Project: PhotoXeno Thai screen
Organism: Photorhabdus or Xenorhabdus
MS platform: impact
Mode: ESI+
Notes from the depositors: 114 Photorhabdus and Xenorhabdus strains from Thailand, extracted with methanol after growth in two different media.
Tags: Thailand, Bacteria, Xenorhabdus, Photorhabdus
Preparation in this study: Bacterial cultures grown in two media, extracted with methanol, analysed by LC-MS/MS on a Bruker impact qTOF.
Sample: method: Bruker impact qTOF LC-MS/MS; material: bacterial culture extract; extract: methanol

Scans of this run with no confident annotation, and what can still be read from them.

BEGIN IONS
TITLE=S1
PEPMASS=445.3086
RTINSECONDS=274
99.091 537 C5H11N2+
100.075 153 C5H10NO+
128.106 230 C7H14NO+
142.098 182 C6H12N3O+
212.176 143
367.270 187 C19H35N4O3+ (loss of CH6N2O2)
409.292 505 C20H37N6O3+ (loss of 2 H2O)
427.303 999 C20H39N6O4+ (loss of H2O)
428.306 249
445.314 175 C20H41N6O5+ precursor
END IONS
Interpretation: Ion formula probably C20H41N6O5+. Another ion of the same compound would help confirm this. (p = 0.82)

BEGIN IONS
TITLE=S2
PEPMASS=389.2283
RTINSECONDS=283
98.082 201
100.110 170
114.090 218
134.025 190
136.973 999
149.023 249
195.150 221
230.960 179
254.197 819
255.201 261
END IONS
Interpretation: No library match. No confident formula. Small ions: 100.110 C6H14N+.

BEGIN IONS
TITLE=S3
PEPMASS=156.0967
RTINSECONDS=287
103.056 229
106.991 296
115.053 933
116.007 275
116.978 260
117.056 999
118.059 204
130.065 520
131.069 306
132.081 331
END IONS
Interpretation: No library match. No confident formula.

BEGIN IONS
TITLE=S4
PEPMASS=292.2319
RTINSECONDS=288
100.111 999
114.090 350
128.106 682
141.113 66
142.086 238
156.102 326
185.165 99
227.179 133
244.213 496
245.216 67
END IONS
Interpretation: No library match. No confident formula. Small ions: 100.111 C6H14N+.

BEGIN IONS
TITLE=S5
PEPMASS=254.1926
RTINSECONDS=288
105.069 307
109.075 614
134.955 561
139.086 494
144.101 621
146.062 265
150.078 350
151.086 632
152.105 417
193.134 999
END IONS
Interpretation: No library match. No confident formula.

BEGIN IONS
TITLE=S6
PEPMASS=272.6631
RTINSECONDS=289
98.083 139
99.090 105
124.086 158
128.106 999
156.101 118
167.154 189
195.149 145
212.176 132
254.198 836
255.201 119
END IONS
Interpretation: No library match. No confident formula.

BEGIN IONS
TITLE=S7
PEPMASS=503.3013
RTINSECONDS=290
113.106 58
133.085 999 C6H13O3+
134.027 165
134.087 65
177.113 313 C8H17O4+
178.115 67
195.089 47
221.140 61
261.127 150 C19H17O+
394.146 56
END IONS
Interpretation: Likely undecaethylene glycol, OCCOCCOCCOCCOCCOCCOCCOCCOCCOCCOCCO (C22H46O12, [M+H]+). Class: Organooxygen compounds. (p = 0.83).
Structure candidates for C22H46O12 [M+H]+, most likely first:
- undecaethylene glycol, OCCOCCOCCOCCOCCOCCOCCOCCOCCOCCOCCO 0.83
- not listed 0.17

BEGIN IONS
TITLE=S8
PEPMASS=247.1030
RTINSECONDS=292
115.053 192 C9H7+
118.064 378 C8H8N+
130.064 542 C9H8N+
132.080 522 C9H10N+
142.064 244 C10H8N+
144.081 186 C10H10N+
146.060 634 C9H8NO+
159.092 999 C10H11N2+ (loss of C3H4O3)
170.060 260 C11H8NO+ (loss of C2H7NO2)
188.071 511 C11H10NO2+ (loss of C2H5NO)
END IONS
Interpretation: [M+H]+ of C13H14N2O3; a weak lead is N-Acetyltryptophan, CC(=O)NC(Cc1c[nH]c2ccccc12)C(=O)O or something close to it. (p = 0.66)

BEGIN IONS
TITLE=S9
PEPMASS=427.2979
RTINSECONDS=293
99.091 999 C5H11N2+
100.075 370 C5H10NO+
128.106 417 C7H14NO+
141.102 703 C7H13N2O+
142.096 313 C6H12N3O+
159.091 583 C10H11N2+
367.270 291 C19H35N4O3+ (loss of CH4N2O)
409.292 981 C20H37N6O3+ (loss of H2O)
410.295 212
427.302 905 C20H39N6O4+ precursor
END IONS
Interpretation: [M+H]+ of C20H38N6O4; probably leupeptin, CC(=O)NC(CC(C)C)C(=O)NC(CC(C)C)C(=O)NC(C=O)CCCNC(=N)N or a near isomer. Class: Carboxylic acids and derivatives. (p = 0.75).
Structure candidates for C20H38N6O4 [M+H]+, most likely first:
- leupeptin, CC(=O)NC(CC(C)C)C(=O)NC(CC(C)C)C(=O)NC(C=O)CCCNC(=N)N 0.22
- Acetyl-leucyl-isoleucyl-argininal, CCC(C)C(NC(=O)C(CC(C)C)NC(C)=O)C(=O)NC(C=O)CCCNC(=N)N 0.03
- not listed 0.75

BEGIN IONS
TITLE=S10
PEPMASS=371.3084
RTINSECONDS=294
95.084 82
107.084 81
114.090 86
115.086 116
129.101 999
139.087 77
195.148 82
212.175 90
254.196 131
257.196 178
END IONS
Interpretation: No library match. No confident formula. Small ions: 115.086 C5H11N2O+.

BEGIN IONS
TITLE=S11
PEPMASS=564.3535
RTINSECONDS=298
130.065 38
133.085 999 C6H13O3+
134.089 84
177.112 386 C8H17O4+
221.138 146 C10H21O5+
292.237 64
292.736 41
547.332 224 C24H51O13+ (loss of NH3)
548.337 58
564.357 92 C24H54NO13+ precursor
END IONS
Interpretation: Likely dodecaethylene glycol, OCCOCCOCCOCCOCCOCCOCCOCCOCCOCCOCCOCCO (C24H50O13, [M+NH4]+). (p = 0.87).
Structure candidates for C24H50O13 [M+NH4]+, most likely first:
- dodecaethylene glycol, OCCOCCOCCOCCOCCOCCOCCOCCOCCOCCOCCOCCO 0.87
- not listed 0.13

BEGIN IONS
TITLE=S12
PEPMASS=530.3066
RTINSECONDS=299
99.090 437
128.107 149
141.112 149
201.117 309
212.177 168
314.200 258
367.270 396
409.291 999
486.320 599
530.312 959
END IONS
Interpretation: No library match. No confident formula. Losses from the precursor: CO2 to 486.320. Small ions: 99.090 C5H11N2+.

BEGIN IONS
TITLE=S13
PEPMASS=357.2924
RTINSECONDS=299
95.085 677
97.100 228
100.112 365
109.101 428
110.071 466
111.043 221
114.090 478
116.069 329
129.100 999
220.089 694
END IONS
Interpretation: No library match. No confident formula. Small ions: 116.069 C5H10NO2+, 100.112 C6H14N+, 97.100 C7H13+.

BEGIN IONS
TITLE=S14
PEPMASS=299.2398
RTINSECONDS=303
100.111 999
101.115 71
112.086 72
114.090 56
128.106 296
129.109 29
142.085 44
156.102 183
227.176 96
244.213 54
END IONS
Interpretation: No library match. Ranked ion formulas (unconfirmed): C15H31N4O2+ (score 0.09, explains 88%). Small ions: 100.111 C6H14N+.

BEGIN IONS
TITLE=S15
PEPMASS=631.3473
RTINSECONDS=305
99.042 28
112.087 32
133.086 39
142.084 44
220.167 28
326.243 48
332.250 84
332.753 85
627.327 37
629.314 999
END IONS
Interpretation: Ion formula probably C28H55O15+. A better scan would help confirm this. Some main peaks are unassigned, so the spectrum may be mixed.

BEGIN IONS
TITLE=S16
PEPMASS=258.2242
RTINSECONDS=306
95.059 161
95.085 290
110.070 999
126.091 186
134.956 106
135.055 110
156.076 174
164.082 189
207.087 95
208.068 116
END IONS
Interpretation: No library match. No confident formula.

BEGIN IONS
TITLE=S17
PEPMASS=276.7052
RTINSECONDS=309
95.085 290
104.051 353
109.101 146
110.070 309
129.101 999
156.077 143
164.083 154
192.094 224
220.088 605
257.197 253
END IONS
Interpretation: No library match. No confident formula.

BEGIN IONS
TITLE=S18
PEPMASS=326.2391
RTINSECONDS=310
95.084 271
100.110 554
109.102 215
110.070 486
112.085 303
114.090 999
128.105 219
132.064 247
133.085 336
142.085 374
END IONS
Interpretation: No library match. No confident formula. Small ions: 132.064 C5H10NO3+, 109.102 C8H13+, 100.110 C6H14N+.

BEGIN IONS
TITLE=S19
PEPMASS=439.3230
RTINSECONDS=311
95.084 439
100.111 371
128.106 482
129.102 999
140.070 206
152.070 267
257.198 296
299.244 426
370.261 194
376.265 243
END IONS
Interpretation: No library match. No confident formula. Small ions: 100.111 C6H14N+.

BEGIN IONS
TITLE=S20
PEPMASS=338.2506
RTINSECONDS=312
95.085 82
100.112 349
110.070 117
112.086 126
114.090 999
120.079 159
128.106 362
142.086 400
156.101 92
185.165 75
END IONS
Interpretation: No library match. Ranked ion formulas (unconfirmed): C16H36NO6+ (score 0.30, explains 70%). Small ions: 100.112 C6H14N+.

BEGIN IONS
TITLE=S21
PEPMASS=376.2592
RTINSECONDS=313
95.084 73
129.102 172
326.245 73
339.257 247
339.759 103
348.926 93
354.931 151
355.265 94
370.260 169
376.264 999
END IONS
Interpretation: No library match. No confident formula.

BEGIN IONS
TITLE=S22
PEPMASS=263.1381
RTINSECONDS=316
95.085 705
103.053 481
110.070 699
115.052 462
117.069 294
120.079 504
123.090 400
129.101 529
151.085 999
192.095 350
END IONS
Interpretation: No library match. No confident formula.

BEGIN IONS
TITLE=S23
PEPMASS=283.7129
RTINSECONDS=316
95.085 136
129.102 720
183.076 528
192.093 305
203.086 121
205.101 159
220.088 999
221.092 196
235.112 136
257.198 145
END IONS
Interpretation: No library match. No confident formula.

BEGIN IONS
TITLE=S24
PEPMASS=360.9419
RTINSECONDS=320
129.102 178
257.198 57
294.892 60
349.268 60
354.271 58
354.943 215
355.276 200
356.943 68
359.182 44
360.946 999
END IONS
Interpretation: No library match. No confident formula.

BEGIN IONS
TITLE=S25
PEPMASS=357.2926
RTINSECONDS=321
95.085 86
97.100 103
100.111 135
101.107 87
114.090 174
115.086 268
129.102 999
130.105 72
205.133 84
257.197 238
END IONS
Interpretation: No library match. No confident formula. Small ions: 115.086 C5H11N2O+, 101.107 C5H13N2+, 100.111 C6H14N+, 97.100 C7H13+.

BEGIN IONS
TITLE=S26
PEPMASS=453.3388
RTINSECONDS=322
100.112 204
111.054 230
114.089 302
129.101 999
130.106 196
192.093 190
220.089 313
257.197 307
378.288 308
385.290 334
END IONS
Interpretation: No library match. No confident formula. Small ions: 100.112 C6H14N+.

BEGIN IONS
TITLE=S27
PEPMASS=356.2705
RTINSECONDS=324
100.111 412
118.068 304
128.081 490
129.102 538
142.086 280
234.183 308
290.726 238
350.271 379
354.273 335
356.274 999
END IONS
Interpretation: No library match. No confident formula. Small ions: 100.111 C6H14N+.

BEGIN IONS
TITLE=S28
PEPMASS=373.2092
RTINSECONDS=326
95.084 207 C7H11+
100.111 130 C6H14N+
104.052 435
109.100 146 C8H13+
115.086 149 C5H11N2O+
129.102 999
257.197 303
369.934 164
370.933 195
371.268 107
END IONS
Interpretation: Ion formula probably C21H29N2O4+. (p = 0.51)

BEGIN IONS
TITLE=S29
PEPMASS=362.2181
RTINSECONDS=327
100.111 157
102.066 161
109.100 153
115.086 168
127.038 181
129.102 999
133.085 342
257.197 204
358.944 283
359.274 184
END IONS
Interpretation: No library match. No confident formula. Small ions: 115.086 C5H11N2O+, 100.111 C6H14N+.

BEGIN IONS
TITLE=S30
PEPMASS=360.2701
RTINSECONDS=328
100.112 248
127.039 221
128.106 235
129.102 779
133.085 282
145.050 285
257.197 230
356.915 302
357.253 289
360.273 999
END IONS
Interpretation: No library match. No confident formula. Small ions: 100.112 C6H14N+.
